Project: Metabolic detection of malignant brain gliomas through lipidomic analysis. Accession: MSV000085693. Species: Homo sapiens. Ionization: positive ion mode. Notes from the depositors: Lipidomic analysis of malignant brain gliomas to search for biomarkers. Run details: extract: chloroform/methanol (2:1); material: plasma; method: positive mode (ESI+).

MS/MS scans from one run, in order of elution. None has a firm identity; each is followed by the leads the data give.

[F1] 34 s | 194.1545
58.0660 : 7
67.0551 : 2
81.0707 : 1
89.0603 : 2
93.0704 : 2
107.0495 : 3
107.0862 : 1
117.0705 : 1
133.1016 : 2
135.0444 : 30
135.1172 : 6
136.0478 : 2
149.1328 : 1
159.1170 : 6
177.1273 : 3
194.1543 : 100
Likely formula C12H19NO ([M+H]+, ion C12H20NO+).

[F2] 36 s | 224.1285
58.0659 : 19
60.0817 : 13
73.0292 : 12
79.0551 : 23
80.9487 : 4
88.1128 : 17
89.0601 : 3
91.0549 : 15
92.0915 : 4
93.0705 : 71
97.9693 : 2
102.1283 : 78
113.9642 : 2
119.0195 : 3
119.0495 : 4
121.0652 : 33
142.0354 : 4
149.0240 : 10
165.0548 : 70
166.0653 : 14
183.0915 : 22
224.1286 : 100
The ion is C12H18NO3+.
Peak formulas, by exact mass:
58.0659 C3H8N+
60.0817 C3H10N+
73.0292 C3H5O2+
79.0551 C6H7+
88.1128 C5H14N+
91.0549 C7H7+
93.0705 C7H9+
119.0495 C8H7O+
121.0652 C8H9O+
165.0548 C9H9O3+
224.1286 C12H18NO3+ (precursor)

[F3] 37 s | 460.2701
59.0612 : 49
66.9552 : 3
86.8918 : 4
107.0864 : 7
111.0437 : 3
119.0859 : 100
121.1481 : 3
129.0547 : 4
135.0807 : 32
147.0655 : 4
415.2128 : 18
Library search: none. No formula scored well. Precursor loses C2H7N to 415.2128. Low-mass fragments fit 119.0859 C9H11+, 107.0864 C8H11+, 59.0612 C2H7N2+.

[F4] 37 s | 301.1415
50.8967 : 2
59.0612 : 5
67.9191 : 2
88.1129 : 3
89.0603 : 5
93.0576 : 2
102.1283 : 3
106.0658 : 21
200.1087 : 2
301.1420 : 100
The ion is C16H22NaO4+. Another ion of the same compound would help confirm this.

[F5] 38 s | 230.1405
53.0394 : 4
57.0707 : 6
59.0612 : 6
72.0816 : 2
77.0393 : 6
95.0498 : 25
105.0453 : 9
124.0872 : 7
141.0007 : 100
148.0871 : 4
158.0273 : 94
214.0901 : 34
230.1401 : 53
Tentative composition C12H16N5+. The call may need more than this one scan. Much of the strong signal is not assigned to this ion.

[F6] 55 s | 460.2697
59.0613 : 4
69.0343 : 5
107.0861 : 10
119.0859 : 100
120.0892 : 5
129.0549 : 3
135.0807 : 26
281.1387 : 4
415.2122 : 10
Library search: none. No formula scored well. Low-mass fragments fit 119.0859 C9H11+, 107.0861 C8H11+, 69.0343 C4H5O+.

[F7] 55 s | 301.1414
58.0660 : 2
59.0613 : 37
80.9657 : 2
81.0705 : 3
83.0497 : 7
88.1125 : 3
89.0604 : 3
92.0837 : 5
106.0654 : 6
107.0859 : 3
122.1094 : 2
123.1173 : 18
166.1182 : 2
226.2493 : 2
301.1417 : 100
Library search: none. Formula candidates: C14H17N6O2+ 0.47. Low-mass fragments fit 123.1173 C9H15+, 107.0859 C8H11+, 106.0654 C7H8N+, 89.0604 C4H9O2+, 88.1125 C5H14N+, 83.0497 C5H7O+, 81.0705 C6H9+, 59.0613 C2H7N2+.

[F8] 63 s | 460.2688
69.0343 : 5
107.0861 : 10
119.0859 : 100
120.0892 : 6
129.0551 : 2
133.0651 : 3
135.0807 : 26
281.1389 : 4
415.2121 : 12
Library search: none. Formula candidates: C26H38NO6+ 0.45. Precursor loses C2H7N to 415.2121. Low-mass fragments fit 119.0859 C9H11+, 107.0861 C8H11+, 69.0343 C4H5O+.

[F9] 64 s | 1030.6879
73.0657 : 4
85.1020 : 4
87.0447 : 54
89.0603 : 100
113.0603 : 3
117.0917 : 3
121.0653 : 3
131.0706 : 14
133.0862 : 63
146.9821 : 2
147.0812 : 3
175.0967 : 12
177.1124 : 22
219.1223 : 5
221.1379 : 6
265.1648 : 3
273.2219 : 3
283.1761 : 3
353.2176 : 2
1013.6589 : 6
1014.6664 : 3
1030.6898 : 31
[M+NH4]+ of C51H96O19, probably CCCCCCCCCc1ccc(OCCOCCOCCOCCOCCOCCOCCOCCOCCOCCOCCOCCOCCOCCOCCOCCOCCOCCO)cc1.
Ranked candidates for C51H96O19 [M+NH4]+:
CCCCCCCCCc1ccc(OCCOCCOCCOCCOCCOCCOCCOCCOCCOCCOCCOCCOCCOCCOCCOCCOCCOCCO)cc1: 0.71
something else: 0.29
Peak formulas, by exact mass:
85.1020 C6H13+ from *CCCCCC
87.0447 C4H7O2+
89.0603 C4H9O2+ from *CCOCCO
131.0706 C6H11O3+
133.0862 C6H13O3+ from *CCOCCOCCO
175.0967 C8H15O4+
177.1124 C8H17O4+ from *CCOCCOCCOCCO
1030.6898 C51H100NO19+ (precursor)

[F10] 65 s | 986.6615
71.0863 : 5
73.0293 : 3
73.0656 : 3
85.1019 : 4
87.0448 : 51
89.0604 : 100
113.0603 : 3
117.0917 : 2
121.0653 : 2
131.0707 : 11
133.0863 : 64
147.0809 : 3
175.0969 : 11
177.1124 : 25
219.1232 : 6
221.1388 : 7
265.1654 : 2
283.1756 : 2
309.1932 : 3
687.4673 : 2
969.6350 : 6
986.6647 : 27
Likely formula C49H92O18 ([M+NH4]+, ion C49H96NO18+).
Ranked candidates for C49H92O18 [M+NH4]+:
CCCCCCCCCc1ccc(OCCOCCOCCOCCOCCOCCOCCOCCOCCOCCOCCOCCOCCOCCOCCOCCOCCO)cc1: 0.41
something else: 0.59
Peak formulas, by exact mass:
71.0863 C5H11+
85.1019 C6H13+
87.0448 C4H7O2+
89.0604 C4H9O2+
131.0707 C6H11O3+
133.0863 C6H13O3+
175.0969 C8H15O4+
177.1124 C8H17O4+
219.1232 C10H19O5+
221.1388 C10H21O5+
969.6350 C49H93O18+
986.6647 C49H96NO18+ (precursor)

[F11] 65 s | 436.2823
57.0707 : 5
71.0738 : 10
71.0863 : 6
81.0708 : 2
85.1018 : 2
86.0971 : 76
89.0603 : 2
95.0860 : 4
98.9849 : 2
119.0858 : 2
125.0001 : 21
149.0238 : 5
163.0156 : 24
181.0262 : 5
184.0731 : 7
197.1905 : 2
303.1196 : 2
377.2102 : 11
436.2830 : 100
Tentative composition C21H43NO6P+. Another ion of the same compound would help confirm this.
Peak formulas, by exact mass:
57.0707 C4H9+
71.0863 C5H11+
86.0971 C5H12N+
95.0860 C7H11+
125.0001 C2H6O4P+
149.0238 C8H5O3+
163.0156 C5H8O4P+
181.0262 C5H10O5P+
184.0731 C5H15NO4P+
377.2102 C18H34O6P+
436.2830 C21H43NO6P+ (precursor)

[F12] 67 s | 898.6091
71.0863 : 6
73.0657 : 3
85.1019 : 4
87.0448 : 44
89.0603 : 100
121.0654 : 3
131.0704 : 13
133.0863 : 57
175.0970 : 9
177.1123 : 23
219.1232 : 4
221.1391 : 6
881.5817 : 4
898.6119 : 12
[M+NH4]+ of C45H84O16; a weak lead is CCCCCCCCCc1ccc(OCCOCCOCCOCCOCCOCCOCCOCCOCCOCCOCCOCCOCCOCCOCCO)cc1 or something close to it.
Ranked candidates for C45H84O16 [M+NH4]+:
CCCCCCCCCc1ccc(OCCOCCOCCOCCOCCOCCOCCOCCOCCOCCOCCOCCOCCOCCOCCO)cc1: 0.39
CCC(C)CCC(CC)c1ccc(OCCOCCOCCOCCOCCOCCOCCOCCOCCOCCOCCOCCOCCOCCOCCO)cc1: 0.04
something else: 0.57
Peak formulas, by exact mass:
71.0863 C5H11+
87.0448 C4H7O2+
89.0603 C4H9O2+
131.0704 C6H11O3+
133.0863 C6H13O3+
175.0970 C8H15O4+
177.1123 C8H17O4+
221.1391 C10H21O5+
898.6119 C45H88NO16+ (precursor)

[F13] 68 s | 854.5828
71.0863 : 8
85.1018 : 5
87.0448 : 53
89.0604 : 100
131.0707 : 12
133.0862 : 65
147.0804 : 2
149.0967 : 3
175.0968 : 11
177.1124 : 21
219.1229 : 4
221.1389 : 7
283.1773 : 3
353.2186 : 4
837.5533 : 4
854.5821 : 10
[M+NH4]+ of C43H80O15; a weak lead is CCCCCCCCCc1ccc(OCCOCCOCCOCCOCCOCCOCCOCCOCCOCCOCCOCCOCCOCCO)cc1 or something close to it.
Ranked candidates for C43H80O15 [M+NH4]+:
CCCCCCCCCc1ccc(OCCOCCOCCOCCOCCOCCOCCOCCOCCOCCOCCOCCOCCOCCO)cc1: 0.33
CCC(C)CCC(CC)c1ccc(OCCOCCOCCOCCOCCOCCOCCOCCOCCOCCOCCOCCOCCOCCO)cc1: 0.06
CCCCCCC(C)(C)c1ccc(OCCOCCOCCOCCOCCOCCOCCOCCOCCOCCOCCOCCOCCOCCO)cc1: 0.04
something else: 0.57
Peak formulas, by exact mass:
71.0863 C5H11+
85.1018 C6H13+
87.0448 C4H7O2+
89.0604 C4H9O2+
131.0707 C6H11O3+
133.0862 C6H13O3+
175.0968 C8H15O4+
177.1124 C8H17O4+
219.1229 C10H19O5+
221.1389 C10H21O5+
854.5821 C43H84NO15+ (precursor)

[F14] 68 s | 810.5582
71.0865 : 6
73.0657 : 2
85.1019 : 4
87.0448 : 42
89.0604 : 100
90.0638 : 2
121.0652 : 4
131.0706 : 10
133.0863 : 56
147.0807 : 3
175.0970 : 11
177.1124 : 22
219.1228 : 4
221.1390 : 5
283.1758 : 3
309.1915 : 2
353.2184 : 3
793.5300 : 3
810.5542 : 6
[M+NH4]+ of C41H76O14; a weak lead is CCCCCCCCCc1ccc(OCCOCCOCCOCCOCCOCCOCCOCCOCCOCCOCCOCCOCCO)cc1 or something close to it.
Ranked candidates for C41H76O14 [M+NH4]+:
CCCCCCCCCc1ccc(OCCOCCOCCOCCOCCOCCOCCOCCOCCOCCOCCOCCOCCO)cc1: 0.23
CCCCCCC(C)(C)c1ccc(OCCOCCOCCOCCOCCOCCOCCOCCOCCOCCOCCOCCOCCO)cc1: 0.05
CCC(C)CCC(CC)c1ccc(OCCOCCOCCOCCOCCOCCOCCOCCOCCOCCOCCOCCOCCO)cc1: 0.05
CCCCCC(C)(CC)c1ccc(OCCOCCOCCOCCOCCOCCOCCOCCOCCOCCOCCOCCOCCO)cc1: 0.03
something else: 0.64
Peak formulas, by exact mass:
71.0865 C5H11+
85.1019 C6H13+
87.0448 C4H7O2+
89.0604 C4H9O2+
131.0706 C6H11O3+
133.0863 C6H13O3+
175.0970 C8H15O4+
177.1124 C8H17O4+
221.1390 C10H21O5+
810.5542 C41H80NO14+ (precursor)

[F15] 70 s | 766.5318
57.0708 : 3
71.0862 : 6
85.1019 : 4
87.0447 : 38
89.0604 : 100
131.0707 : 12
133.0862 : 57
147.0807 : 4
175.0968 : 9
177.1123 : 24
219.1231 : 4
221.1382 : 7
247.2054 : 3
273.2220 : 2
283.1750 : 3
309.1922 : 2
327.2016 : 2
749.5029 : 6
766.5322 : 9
Tentatively CCCCCCCCCc1ccc(OCCOCCOCCOCCOCCOCCOCCOCCOCCOCCOCCOCCO)cc1 (C39H72O13, [M+NH4]+).
Ranked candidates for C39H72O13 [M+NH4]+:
CCCCCCCCCc1ccc(OCCOCCOCCOCCOCCOCCOCCOCCOCCOCCOCCOCCO)cc1: 0.54
something else: 0.46
Peak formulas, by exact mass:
71.0862 C5H11+
85.1019 C6H13+
87.0447 C4H7O2+
89.0604 C4H9O2+
131.0707 C6H11O3+
133.0862 C6H13O3+
175.0968 C8H15O4+
177.1123 C8H17O4+
221.1382 C10H21O5+
766.5322 C39H76NO13+ (precursor)
